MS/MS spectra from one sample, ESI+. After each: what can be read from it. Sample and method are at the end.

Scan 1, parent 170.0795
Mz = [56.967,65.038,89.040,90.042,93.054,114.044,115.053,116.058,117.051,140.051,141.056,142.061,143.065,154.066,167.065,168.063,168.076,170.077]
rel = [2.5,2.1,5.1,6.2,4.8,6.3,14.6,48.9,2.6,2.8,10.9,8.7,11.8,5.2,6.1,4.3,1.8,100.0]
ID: Composition C11H9N2+; not identified further. The selected precursor is its M+1 isotope peak. It comes off at 292 s.

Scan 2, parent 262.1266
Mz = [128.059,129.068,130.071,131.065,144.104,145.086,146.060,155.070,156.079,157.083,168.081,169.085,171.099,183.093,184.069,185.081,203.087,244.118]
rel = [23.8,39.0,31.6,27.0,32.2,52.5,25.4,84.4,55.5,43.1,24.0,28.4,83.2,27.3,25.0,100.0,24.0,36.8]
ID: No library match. No formula scored well. It comes off at 290 s.

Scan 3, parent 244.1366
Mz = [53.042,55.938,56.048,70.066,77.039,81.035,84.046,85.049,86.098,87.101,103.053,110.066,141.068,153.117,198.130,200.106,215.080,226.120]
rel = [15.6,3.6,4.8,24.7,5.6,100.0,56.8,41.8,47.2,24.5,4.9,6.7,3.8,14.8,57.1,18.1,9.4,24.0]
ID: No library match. No formula scored well. Losses from the precursor: CH2O2 to 198.130. Low-mass fragments fit 70.066 C4H8N+. It comes off at 284 s.

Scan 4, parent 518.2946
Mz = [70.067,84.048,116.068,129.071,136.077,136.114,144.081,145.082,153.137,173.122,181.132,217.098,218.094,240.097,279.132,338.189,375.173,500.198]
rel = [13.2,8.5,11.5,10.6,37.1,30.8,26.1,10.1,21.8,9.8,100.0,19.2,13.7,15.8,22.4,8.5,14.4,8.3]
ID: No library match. No formula scored well. Low-mass fragments fit 144.081 C10H10N+, 136.077 C8H10NO+, 129.071 C10H9+. It comes off at 290 s.

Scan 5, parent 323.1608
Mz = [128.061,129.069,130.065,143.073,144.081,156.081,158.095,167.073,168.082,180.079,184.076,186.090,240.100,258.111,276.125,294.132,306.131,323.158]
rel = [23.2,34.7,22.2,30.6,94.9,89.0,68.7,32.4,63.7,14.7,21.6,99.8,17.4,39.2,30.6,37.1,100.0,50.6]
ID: Ion C16H23N2O5+, likely [M+H]+ of C16H22N2O5; structure open. It comes off at 283 s.
Fragment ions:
128.061 C10H8+•
129.069 C10H9+ (loss of C6H14N2O5)
130.065 C9H8N+ (loss of C7H15NO5)
143.073 C10H9N+•
144.081 C10H10N+ (loss of C6H13NO5)
156.081 C11H10N+ (loss of C5H13NO5)
167.073 C12H9N+•
180.079 C10H12O3+•
186.090 C12H12NO+ (loss of C4H11NO4)
240.100 C15H14NO2+ (loss of CH9NO3)
258.111 C15H16NO3+ (loss of CH7NO2)
276.125 C15H18NO4+ (loss of CH5NO)
294.132 C15H20NO5+ (loss of CH3N)
323.158 precursor
Candidates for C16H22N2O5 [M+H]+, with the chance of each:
OCC(O)C(O)C(O)C(O)C1NCCc2c1[nH]c1ccccc21 (in silico) 6%
NCCc1c(C2OC(CO)C(O)C(O)C2O)[nH]c2ccccc12 (in silico) 4%
something else 90%

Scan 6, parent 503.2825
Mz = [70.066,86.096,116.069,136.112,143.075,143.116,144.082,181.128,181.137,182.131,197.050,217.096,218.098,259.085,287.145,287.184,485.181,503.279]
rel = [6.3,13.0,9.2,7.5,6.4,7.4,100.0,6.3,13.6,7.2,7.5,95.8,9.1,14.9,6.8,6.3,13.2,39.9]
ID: Tentative composition C21H39N6O8+. The call may need more than this one scan. It comes off at 288 s.
Fragment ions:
70.066 C4H8N+
86.096 C5H12N+
136.112 C9H14N+
144.082 C10H10N+
503.279 precursor

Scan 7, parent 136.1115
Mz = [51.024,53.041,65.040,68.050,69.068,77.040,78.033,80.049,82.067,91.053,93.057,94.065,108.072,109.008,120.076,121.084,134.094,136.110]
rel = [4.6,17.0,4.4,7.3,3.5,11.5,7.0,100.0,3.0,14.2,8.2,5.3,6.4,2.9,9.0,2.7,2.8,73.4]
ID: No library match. Formula candidates: C9H14N+ (48% of fragment height). The first would be C9H13N as [M+H]+. Under C9H14N+: fragment formulas: 94.065 C6H8N+, 80.049 C5H6N+, 78.033 C5H4N+, 77.040 C6H5+, 68.050 C4H6N+, 51.024 C4H3+. Losses from the precursor: C2H7N to 91.053, C4H8 to 80.049. It comes off at 288 s.

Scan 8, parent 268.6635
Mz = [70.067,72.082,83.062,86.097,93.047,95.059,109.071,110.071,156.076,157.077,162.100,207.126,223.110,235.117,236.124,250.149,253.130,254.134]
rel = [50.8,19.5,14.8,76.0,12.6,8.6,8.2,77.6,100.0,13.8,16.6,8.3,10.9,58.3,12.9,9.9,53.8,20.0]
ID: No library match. No formula scored well. It comes off at 283 s.

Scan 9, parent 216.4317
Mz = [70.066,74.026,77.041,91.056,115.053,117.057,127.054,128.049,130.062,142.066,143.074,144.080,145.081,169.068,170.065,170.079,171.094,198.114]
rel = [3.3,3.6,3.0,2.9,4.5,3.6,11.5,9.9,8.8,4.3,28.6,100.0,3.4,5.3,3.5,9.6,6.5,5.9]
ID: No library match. No formula scored well. It comes off at 290 s.

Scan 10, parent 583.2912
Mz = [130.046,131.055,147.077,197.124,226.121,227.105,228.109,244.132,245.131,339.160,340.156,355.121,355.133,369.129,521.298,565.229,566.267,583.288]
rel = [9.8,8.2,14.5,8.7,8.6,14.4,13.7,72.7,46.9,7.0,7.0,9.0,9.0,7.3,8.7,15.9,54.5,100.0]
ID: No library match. Formula candidates: C29H44N4NaO5S+ (95% of fragment height). Losses from the precursor: NH3 to 566.267. It comes off at 282 s.

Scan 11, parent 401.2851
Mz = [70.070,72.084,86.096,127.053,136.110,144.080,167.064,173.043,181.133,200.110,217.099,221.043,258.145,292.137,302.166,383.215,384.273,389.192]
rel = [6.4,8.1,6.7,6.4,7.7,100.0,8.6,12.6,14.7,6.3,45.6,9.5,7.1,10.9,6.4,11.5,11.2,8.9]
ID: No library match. No formula scored well. Low-mass fragments fit 144.080 C10H10N+, 86.096 C5H12N+. It comes off at 288 s.

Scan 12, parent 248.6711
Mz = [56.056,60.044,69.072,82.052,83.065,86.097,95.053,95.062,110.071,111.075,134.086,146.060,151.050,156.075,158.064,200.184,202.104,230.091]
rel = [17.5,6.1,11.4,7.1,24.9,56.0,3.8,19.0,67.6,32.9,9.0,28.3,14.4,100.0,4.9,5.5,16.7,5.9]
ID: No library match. No formula scored well. It comes off at 288 s.

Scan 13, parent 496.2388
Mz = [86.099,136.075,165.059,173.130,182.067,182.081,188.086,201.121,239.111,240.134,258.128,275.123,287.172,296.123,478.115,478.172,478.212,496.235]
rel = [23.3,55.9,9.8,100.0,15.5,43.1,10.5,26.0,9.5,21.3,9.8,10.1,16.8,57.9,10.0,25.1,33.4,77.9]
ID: Tentative composition C20H35N5NaO8+. Another ion of the same compound would help confirm this. It comes off at 282 s.
Fragment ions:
136.075 C8H10NO+
182.081 C9H12NO3+
201.121 C7H18N2NaO3+
496.235 precursor

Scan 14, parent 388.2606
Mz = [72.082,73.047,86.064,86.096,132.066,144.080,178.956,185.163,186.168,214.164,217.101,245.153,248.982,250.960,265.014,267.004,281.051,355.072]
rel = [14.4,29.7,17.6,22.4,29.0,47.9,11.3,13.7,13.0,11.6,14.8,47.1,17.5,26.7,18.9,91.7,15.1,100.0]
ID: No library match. No formula scored well. Low-mass fragments fit 132.066 C5H10NO3+, 86.096 C5H12N+. It comes off at 291 s.

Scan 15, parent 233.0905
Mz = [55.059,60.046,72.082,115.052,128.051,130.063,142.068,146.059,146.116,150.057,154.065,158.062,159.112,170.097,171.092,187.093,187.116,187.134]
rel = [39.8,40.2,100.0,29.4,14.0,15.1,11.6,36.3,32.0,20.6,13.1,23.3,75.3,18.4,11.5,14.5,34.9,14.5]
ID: Tentative composition C12H13N2O3+. The call may need more than this one scan. Some main peaks are unassigned, so the spectrum may be mixed. It comes off at 288 s.

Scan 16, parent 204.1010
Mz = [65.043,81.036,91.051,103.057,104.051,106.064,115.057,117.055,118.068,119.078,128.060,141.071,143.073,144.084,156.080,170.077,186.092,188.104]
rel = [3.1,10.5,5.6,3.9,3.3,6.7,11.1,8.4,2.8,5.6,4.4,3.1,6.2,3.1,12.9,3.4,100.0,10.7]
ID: Tentative composition C12H14NO2+. It comes off at 290 s.
Fragment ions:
156.080 C11H10N+ (loss of CH4O2)
186.092 C12H12NO+ (loss of H2O)

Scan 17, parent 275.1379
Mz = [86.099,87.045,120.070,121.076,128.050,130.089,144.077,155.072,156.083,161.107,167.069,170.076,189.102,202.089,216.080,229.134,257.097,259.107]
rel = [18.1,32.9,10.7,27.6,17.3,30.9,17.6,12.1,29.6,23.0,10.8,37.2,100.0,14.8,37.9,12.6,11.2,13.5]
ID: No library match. No formula scored well. Losses from the precursor: CH2O2 to 229.134. Low-mass fragments fit 128.050 C9H6N+, 121.076 C7H9N2+, 87.045 C4H7O2+. It comes off at 286 s.

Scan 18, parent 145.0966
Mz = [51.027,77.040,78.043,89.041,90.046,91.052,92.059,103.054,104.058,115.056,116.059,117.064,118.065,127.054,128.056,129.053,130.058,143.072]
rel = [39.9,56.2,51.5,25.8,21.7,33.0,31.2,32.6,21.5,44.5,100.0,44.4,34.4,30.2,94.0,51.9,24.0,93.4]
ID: Tentative composition C6H13N2O2+. It comes off at 288 s.

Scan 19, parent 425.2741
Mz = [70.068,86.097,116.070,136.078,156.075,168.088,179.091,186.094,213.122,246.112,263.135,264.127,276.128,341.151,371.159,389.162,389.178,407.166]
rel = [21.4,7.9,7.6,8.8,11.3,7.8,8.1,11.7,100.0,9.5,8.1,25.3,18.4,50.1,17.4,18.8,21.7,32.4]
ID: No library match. No formula scored well. Low-mass fragments fit 116.070 C5H10NO2+, 86.097 C5H12N+. It comes off at 282 s.

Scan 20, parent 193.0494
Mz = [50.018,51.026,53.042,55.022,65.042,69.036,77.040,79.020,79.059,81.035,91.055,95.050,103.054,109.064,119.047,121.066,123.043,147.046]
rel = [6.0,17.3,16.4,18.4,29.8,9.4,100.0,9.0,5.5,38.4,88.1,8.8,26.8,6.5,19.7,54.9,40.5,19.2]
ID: Ion C10H9O4+, likely [M+H]+ of C10H8O4; structure open. It comes off at 283 s.

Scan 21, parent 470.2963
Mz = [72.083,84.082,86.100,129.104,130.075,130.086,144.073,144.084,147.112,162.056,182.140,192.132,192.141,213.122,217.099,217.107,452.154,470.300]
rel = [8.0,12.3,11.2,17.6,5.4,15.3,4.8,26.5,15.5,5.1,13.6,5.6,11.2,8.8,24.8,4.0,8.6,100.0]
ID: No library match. No formula scored well. Low-mass fragments fit 147.112 C6H15N2O2+, 84.082 C5H10N+. It comes off at 291 s.

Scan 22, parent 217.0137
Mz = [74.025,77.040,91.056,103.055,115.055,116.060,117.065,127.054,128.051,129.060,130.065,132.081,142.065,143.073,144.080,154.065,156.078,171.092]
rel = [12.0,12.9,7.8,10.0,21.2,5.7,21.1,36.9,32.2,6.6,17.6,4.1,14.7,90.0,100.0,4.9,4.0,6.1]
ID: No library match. No formula scored well. It comes off at 288 s.

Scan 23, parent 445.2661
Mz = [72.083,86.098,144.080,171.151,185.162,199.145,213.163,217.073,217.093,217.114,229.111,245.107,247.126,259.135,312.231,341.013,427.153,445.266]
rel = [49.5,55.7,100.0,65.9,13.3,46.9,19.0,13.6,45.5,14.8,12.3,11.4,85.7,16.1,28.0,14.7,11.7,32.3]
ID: Tentative composition C20H37N4O7+. It comes off at 289 s.

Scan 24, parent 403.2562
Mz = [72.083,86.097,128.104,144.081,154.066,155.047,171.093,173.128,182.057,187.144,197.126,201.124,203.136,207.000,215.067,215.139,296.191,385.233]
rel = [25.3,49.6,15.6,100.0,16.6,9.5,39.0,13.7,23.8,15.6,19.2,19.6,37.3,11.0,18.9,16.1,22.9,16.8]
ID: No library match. No formula scored well. Low-mass fragments fit 144.081 C10H10N+, 86.097 C5H12N+. It comes off at 283 s.

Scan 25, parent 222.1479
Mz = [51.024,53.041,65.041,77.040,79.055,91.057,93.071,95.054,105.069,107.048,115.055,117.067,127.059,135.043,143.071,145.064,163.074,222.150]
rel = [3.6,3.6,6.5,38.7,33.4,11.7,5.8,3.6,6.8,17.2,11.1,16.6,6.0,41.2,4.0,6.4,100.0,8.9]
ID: Tentative composition C13H20NO2+. The call may need more than this one scan. It comes off at 287 s.

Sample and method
Source given for the study: vinegar
Mass spectrometer: Agilent 5977B,  TripleTOF5600
Material: commercial vinegar
Data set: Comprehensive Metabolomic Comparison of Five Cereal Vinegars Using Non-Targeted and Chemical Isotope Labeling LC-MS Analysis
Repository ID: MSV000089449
